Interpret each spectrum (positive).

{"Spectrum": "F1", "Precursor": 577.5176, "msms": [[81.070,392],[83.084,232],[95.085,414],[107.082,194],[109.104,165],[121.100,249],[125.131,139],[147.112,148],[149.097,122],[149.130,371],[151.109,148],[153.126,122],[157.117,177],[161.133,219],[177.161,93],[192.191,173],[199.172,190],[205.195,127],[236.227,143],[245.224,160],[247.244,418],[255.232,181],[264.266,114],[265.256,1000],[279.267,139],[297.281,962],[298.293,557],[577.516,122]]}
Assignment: Composition C37H69O4+; not identified further. This scan alone may not settle the call. Much of the strong signal is not assigned to this ion. tR 568 s.

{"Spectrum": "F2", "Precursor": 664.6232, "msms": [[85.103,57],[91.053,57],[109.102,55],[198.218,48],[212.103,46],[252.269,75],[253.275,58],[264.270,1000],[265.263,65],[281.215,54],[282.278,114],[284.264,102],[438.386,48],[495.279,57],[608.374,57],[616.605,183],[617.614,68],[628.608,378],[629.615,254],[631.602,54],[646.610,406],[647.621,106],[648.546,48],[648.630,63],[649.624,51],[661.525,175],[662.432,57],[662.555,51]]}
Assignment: A weak lead: Cer 42:2;O3, C42H81NO4, [M+H]+. tR 568 s.
Peak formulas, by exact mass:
- 252.269 C17H34N+
- 264.270 C18H34N+
- 282.278 C18H36NO+
- 616.605 C41H78NO2+ (CH4O2 lost)

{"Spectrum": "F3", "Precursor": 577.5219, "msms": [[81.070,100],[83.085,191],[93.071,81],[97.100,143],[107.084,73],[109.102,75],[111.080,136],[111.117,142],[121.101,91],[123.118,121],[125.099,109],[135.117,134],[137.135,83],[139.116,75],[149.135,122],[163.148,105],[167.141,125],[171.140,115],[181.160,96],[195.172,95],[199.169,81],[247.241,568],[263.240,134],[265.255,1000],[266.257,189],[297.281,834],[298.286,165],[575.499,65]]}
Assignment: Composition C37H69O4+; not identified further. This scan alone may not settle the call. tR 569 s.

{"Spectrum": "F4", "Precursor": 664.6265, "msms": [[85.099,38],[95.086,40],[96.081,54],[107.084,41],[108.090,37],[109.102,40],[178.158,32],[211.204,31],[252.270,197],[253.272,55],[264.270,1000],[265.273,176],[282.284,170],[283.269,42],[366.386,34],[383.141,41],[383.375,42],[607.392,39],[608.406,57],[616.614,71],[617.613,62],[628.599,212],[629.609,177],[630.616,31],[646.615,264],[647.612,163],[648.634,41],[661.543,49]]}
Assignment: A weak lead: Cer 42:2;O3, C42H81NO4, [M+H]+. tR 569 s.
Peak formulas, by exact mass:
- 96.081 C6H10N+
- 252.270 C17H34N+
- 264.270 C18H34N+
- 629.609 C42H79NO2+•
- 646.615 C42H80NO3+ (H2O lost)

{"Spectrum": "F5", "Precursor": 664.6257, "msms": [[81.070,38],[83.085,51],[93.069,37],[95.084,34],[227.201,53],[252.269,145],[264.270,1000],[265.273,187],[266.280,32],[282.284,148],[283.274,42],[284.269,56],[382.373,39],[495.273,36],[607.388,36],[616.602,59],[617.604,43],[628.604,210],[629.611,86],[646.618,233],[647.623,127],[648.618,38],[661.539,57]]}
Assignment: Composition C42H82NO4+; not identified further. This scan alone may not settle the call. tR 570 s.

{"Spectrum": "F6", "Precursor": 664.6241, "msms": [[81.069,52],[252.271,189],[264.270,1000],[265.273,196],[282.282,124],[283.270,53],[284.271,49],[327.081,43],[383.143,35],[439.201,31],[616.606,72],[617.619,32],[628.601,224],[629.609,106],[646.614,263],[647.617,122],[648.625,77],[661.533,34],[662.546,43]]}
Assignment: Ion C42H82NO4+, likely [M+H]+ of C42H81NO4; structure open. This scan alone may not settle the call. tR 571 s.
Peak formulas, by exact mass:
- 264.270 C18H34N+
- 616.606 C41H78NO2+ (CH4O2 lost)
- 629.609 C42H79NO2+•
- 646.614 C42H80NO3+ (H2O lost)

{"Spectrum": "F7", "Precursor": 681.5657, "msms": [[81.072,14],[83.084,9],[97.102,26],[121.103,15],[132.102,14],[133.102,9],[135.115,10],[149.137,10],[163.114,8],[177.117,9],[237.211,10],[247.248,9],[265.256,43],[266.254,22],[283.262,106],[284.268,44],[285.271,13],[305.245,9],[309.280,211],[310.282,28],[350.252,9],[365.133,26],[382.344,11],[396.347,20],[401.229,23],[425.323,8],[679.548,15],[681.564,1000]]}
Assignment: Low-mass fragments fit 132.102 C6H14NO2+, 97.102 C7H13+. tR 571 s.

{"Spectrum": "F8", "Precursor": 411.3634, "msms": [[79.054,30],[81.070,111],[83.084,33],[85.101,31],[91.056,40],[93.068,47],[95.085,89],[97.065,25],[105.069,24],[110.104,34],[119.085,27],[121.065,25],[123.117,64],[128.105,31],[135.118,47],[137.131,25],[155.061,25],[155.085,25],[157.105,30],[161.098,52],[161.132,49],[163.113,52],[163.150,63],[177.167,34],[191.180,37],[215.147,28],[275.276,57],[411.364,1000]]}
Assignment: Composition C29H47O+; not identified further. tR 574 s.

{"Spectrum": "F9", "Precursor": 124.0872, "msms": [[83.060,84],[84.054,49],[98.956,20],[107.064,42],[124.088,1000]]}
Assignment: Composition C6H10N3+; not identified further. This scan alone may not settle the call. tR 574 s.

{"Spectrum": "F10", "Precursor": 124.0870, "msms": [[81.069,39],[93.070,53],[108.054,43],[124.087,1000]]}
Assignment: Ion C6H10N3+, likely [M+H]+ of C6H9N3; structure open. tR 575 s.

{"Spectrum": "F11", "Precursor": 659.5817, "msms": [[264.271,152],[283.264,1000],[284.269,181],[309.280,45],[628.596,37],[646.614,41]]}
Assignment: Tentative formulas, best first: C39H79O7+ 0.17. tR 575 s.

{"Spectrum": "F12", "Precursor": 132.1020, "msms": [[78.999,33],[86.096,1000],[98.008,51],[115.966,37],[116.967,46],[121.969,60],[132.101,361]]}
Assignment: Tentatively Leucine, CC(C)CC(N)C(=O)O or a related isomer (C6H13NO2, [M+H]+). Class: Carboxylic acids and derivatives. tR 576 s.
Ranked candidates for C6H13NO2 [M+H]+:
- Leucine, CC(C)CC(N)C(=O)O 0.52
- Isoleucine, CCC(C)C(N)C(=O)O 0.07
- something else 0.41
Peak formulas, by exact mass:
- 86.096 C5H12N+ (CH2O2 lost)
- 132.101 precursor

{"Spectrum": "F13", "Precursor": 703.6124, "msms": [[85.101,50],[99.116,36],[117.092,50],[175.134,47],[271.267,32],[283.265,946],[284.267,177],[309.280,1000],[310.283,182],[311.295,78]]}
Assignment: Low-mass fragments fit 117.092 C6H13O2+, 85.101 C6H13+. tR 577 s.

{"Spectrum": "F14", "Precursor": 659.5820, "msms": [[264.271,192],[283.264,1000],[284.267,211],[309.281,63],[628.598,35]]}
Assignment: Tentative formulas, best first: C39H79O7+ 0.23. tR 577 s.

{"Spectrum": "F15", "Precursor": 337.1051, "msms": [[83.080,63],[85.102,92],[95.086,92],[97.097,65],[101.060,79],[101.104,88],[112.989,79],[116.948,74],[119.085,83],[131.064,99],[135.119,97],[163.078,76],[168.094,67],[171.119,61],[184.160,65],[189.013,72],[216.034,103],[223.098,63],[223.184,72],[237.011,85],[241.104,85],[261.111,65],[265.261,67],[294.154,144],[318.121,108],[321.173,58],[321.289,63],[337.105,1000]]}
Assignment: Ion formula probably C18H18NaO5+. This scan alone may not settle the call. tR 577 s.

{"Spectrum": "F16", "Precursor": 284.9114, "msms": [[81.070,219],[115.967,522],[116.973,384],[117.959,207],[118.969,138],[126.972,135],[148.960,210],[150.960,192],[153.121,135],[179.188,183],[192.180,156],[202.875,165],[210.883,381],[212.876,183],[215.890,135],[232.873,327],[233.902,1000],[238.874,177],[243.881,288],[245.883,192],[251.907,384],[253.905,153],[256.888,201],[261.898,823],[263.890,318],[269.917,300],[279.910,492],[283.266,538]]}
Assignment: Reads as inorganic or metal-containing ion. tR 577 s.

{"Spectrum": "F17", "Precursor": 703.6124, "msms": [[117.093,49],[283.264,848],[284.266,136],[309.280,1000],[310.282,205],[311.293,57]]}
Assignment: Tentative formulas, best first: C41H83O8+ 0.65. If right, neutral C41H82O8, [M+H]+. If C41H83O8+: main product ions: 309.280 C20H37O2+, 283.264 C18H35O2+. tR 578 s.

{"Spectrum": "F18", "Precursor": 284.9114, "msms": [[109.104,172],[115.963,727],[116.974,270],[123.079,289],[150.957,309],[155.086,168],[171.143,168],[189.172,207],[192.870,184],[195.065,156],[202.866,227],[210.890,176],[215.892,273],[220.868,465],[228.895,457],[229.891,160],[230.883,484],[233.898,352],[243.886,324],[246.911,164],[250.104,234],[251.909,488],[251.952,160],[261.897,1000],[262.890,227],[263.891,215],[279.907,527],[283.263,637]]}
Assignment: Reads as inorganic or metal-containing ion. tR 579 s.

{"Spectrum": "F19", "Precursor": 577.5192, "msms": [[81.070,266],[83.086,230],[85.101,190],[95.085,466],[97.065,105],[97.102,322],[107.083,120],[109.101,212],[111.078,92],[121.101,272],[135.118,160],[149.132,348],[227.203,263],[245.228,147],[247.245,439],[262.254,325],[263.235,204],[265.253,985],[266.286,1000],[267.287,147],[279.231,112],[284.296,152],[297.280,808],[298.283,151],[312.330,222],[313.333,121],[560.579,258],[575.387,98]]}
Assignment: Composition C37H69O4+; not identified further. tR 580 s.
Peak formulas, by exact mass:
- 81.070 C6H9+
- 83.086 C6H11+
- 85.101 C6H13+
- 95.085 C7H11+
- 97.065 C6H9O+
- 97.102 C7H13+
- 109.101 C8H13+
- 121.101 C9H13+
- 135.118 C10H15+
- 265.253 C18H33O+
- 297.280 C19H37O2+

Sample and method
Sample origin: Homo sapiens
Instrument: maXis
Material: stool
Recent antibiotic use: <1 month
Extract: ethanol extraction
Clinical group: rotavirus vaccine non-responder
Project: CMI - UVA Fecal Metabolomics 10.11.2018
